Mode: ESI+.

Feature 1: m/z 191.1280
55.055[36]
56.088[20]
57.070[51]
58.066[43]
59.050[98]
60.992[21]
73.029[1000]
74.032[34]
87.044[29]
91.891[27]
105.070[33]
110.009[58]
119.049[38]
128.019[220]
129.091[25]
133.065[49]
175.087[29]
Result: Ion C9H19O4+, likely [M+H]+ of C9H18O4; structure open. tR 3.3 min.
Fragment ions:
  57.070 = C4H9+
  59.050 = C3H7O+
  73.029 = C3H5O2+
Candidates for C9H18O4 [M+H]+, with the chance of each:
  2-(2-butoxyethoxy)ethyl formate, CCCCOCCOCCOC=O 0.14
  other 0.86

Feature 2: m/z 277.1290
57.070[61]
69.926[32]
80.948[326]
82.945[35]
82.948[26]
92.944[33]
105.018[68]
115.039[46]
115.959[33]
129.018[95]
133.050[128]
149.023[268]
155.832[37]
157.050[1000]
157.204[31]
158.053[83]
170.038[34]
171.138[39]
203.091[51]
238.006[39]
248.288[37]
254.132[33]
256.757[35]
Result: Likely Triethyl citrate, CCOC(=O)CC(O)(CC(=O)OCC)C(=O)OCC (C12H20O7, [M+H]+). Class: Carboxylic acids and derivatives. tR 3.4 min.
Fragment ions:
  57.070 = C4H9+
  105.018 = C3H5O4+
  115.039 = C5H7O3+
  129.018 = C5H5O4+
  133.050 = C5H9O4+
  149.023 = C8H5O3+
  157.050 = C7H9O4+
  203.091 = C9H15O5+ (loss of C3H6O2)
Candidates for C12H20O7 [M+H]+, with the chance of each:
  Triethyl citrate, CCOC(=O)CC(O)(CC(=O)OCC)C(=O)OCC 0.84
  other 0.16

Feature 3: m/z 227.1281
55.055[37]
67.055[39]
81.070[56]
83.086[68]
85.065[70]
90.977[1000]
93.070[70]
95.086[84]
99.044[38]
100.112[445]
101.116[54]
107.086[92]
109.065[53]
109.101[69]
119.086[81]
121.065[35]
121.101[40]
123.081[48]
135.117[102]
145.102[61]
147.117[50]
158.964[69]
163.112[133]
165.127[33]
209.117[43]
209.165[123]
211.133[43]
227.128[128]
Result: Ion formula probably C12H19O4+. Some main peaks are unassigned, so the spectrum may be mixed. tR 3.4 min.

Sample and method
Source: Homo sapiens
Instrument: Q Exactive
Material: human milk
Keywords: Human milk, Breastmilk
Accession: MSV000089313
